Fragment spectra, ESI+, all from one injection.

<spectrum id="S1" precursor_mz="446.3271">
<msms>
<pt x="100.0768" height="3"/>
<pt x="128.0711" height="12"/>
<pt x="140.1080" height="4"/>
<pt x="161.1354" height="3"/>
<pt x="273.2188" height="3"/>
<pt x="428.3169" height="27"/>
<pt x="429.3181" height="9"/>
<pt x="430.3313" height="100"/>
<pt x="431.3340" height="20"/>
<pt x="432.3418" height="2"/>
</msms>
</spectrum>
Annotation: The ion is C27H44NO4+. tR 3.0 min.

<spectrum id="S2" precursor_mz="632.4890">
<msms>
<pt x="149.1321" height="5" ion="C11H17+"/>
<pt x="158.0816" height="8" ion="C7H12NO3+"/>
<pt x="159.1177" height="6" ion="C12H15+"/>
<pt x="201.1646" height="4" ion="C15H21+"/>
<pt x="215.1800" height="10" ion="C16H23+"/>
<pt x="227.1794" height="4"/>
<pt x="229.1596" height="7" ion="C16H21O+"/>
<pt x="229.1956" height="5" ion="C17H25+"/>
<pt x="243.2106" height="5" ion="C18H27+"/>
<pt x="252.1596" height="4" ion="C14H22NO3+"/>
<pt x="318.2050" height="4"/>
<pt x="321.2577" height="18" ion="C24H33+"/>
<pt x="322.2620" height="5"/>
<pt x="332.2280" height="5"/>
<pt x="339.2693" height="28" ion="C24H35O+"/>
<pt x="340.2757" height="7"/>
<pt x="414.3001" height="100" ion="C26H40NO3+"/>
<pt x="415.3056" height="22"/>
</msms>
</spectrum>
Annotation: Tentatively CCCCCCCCCCCC(=O)OC1CCC2(C)C(CCC3C2CC(O)C2(C)C(C(C)CCC(=O)NCC(=O)O)CCC32)C1 or a related isomer (C38H65NO6, [M+H]+). Estimated probability 0.51. tR 7.8 min.
Structure candidates for C38H65NO6 [M+H]+, most likely first: 0.36 CCCCCCCCCCCC(=O)OC1CCC2(C)C(CCC3C2CC(O)C2(C)C(C(C)CCC(=O)NCC(=O)O)CCC32)C1; 0.06 CCCCCCCCCCCC(=O)OC1CCC2(C)C(C1)CC(O)C1C2CCC2(C)C(C(C)CCC(=O)NCC(=O)O)CCC12 (in silico); 0.58 other

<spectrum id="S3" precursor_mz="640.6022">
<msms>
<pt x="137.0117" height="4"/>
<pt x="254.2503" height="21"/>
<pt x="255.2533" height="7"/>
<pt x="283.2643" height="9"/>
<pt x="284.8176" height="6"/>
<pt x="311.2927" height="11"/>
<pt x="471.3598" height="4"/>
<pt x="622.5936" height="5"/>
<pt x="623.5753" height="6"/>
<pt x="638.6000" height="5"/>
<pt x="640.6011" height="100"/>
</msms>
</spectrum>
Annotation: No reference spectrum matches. No formula scored well. Neutral losses: NH3 to 623.5753, H2O to 622.5936. tR 8.8 min.

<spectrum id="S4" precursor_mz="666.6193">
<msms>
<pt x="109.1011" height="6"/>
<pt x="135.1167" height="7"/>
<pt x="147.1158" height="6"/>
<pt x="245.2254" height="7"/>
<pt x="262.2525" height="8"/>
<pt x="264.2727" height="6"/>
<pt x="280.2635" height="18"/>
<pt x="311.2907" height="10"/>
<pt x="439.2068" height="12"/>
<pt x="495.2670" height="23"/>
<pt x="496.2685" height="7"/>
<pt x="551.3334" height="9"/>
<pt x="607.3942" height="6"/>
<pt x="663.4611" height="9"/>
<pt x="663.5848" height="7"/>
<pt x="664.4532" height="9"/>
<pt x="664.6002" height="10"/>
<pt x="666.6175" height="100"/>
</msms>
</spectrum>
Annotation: Best ion formula, uncertain: C45H80NO2+. tR 9.9 min.

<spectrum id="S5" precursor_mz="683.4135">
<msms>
<pt x="325.2083" height="5"/>
<pt x="339.2517" height="3" ion="C18H36NaO4+"/>
<pt x="340.2529" height="3"/>
<pt x="341.2678" height="14" ion="C18H38NaO4+"/>
<pt x="342.2726" height="6"/>
<pt x="350.2995" height="3"/>
<pt x="365.1393" height="5" ion="C22H21O5+"/>
<pt x="366.1443" height="3"/>
<pt x="683.4145" height="100" ion="precursor"/>
</msms>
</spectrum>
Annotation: Best ion formula, uncertain: C38H60NaO9+. Estimated probability 0.61. tR 6.8 min.

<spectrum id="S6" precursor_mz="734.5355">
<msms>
<pt x="107.0866" height="4"/>
<pt x="149.1315" height="4"/>
<pt x="158.0813" height="5" ion="C7H12NO3+"/>
<pt x="159.1160" height="5"/>
<pt x="203.1809" height="3"/>
<pt x="215.1801" height="5" ion="C16H23+"/>
<pt x="229.1608" height="7"/>
<pt x="230.1626" height="3"/>
<pt x="252.1607" height="4"/>
<pt x="304.1899" height="5" ion="C16H27NNaO3+"/>
<pt x="306.2060" height="4"/>
<pt x="321.2575" height="11" ion="C24H33+"/>
<pt x="322.2613" height="4"/>
<pt x="339.2668" height="32" ion="C22H36NaO+"/>
<pt x="340.2734" height="4"/>
<pt x="414.2995" height="100" ion="C24H41NNaO3+"/>
<pt x="415.3027" height="26"/>
<pt x="464.2810" height="4"/>
</msms>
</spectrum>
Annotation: Best ion formula, uncertain: C44H73NNaO6+. This ion alone may not settle the call. Estimated probability 0.67. tR 8.1 min.

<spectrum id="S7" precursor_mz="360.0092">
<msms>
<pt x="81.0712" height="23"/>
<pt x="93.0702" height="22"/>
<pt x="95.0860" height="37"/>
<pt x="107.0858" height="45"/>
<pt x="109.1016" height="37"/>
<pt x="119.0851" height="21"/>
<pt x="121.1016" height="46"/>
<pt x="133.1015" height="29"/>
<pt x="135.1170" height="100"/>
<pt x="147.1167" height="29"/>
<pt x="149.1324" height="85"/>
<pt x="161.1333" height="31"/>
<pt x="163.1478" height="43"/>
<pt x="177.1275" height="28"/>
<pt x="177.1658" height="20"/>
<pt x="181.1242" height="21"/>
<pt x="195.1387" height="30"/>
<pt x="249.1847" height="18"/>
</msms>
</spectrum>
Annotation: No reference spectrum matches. No formula scored well. By mass alone: 149.1324 C11H17+, 147.1167 C11H15+, 135.1170 C10H15+, 133.1015 C10H13+, 121.1016 C9H13+, 109.1016 C8H13+, 107.0858 C8H11+, 95.0860 C7H11+, 93.0702 C7H9+. tR 5.3 min.

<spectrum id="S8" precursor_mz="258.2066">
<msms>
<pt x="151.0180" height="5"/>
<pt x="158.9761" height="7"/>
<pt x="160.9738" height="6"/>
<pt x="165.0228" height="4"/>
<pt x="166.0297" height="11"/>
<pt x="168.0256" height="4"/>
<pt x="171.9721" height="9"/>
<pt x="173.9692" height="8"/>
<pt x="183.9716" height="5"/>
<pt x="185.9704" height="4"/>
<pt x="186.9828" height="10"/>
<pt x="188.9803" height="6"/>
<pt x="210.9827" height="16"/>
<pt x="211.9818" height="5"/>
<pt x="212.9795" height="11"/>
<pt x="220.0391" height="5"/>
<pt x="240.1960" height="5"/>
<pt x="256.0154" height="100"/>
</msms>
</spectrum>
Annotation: The ion is C14H28NO3+. A better scan would help confirm this. Much of the strong signal is not assigned to this ion. tR 2.5 min.

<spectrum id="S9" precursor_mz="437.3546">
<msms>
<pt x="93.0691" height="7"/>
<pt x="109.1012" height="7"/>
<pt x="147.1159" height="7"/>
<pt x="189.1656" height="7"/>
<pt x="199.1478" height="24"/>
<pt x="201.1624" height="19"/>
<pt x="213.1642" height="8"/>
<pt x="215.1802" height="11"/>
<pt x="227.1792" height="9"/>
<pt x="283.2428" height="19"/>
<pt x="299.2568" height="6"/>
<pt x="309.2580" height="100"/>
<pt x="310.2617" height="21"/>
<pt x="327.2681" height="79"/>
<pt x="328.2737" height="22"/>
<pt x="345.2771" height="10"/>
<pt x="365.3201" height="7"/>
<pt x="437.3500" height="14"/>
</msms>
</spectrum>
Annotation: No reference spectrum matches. No formula scored well. By mass alone: 109.1012 C8H13+. tR 4.6 min.

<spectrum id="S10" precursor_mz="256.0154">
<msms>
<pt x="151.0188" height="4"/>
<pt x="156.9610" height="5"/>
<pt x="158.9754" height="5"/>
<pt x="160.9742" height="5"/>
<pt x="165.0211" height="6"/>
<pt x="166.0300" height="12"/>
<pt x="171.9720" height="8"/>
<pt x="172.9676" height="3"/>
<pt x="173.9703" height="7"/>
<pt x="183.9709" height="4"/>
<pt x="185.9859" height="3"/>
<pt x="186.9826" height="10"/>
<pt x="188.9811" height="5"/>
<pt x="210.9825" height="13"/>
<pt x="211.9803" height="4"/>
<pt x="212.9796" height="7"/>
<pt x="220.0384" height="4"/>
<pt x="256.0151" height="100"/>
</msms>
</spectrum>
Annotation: [M+H]+ of C9H7Cl2N5: lamotrigine, Nc1nnc(-c2cccc(Cl)c2Cl)c(N)n1. tR 2.6 min.

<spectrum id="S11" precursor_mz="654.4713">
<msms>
<pt x="123.0385" height="5"/>
<pt x="341.2098" height="5" ion="C20H30NaO3+"/>
<pt x="371.1609" height="5"/>
<pt x="454.2933" height="100" ion="C26H41NNaO4+"/>
<pt x="455.2979" height="31"/>
<pt x="456.3008" height="4"/>
<pt x="654.4716" height="84" ion="precursor"/>
</msms>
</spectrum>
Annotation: Best ion formula, uncertain: C38H65NNaO6+. Estimated probability 0.72. tR 7.8 min.
Structure candidates for C38H65NO6 [M+Na]+, most likely first: 0.17 CCCCCCCCCCCC(=O)OC1CCC2(C)C(CCC3C2CC(O)C2(C)C(C(C)CCC(=O)NCC(=O)O)CCC32)C1; 0.83 other

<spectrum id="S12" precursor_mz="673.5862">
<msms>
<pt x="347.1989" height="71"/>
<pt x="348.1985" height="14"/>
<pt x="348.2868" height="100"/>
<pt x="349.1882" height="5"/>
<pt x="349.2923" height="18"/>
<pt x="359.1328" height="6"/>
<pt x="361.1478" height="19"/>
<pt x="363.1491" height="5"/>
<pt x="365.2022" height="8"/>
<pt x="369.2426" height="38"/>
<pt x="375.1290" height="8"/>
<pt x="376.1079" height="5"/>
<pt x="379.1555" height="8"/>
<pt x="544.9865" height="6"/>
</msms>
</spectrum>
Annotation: The ion is C40H78N2NaO4+. tR 6.2 min.

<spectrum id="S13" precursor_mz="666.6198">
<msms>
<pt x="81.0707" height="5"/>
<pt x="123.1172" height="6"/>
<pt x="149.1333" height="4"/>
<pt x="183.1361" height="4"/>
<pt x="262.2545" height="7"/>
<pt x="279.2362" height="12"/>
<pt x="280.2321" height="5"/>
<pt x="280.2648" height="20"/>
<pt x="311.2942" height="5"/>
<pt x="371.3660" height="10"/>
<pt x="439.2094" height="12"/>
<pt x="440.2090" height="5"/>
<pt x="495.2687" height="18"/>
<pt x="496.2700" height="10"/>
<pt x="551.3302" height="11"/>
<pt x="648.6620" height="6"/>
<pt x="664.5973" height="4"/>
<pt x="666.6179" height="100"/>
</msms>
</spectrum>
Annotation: Best ion formula, uncertain: C45H80NO2+. A better scan would help confirm this. tR 9.4 min.
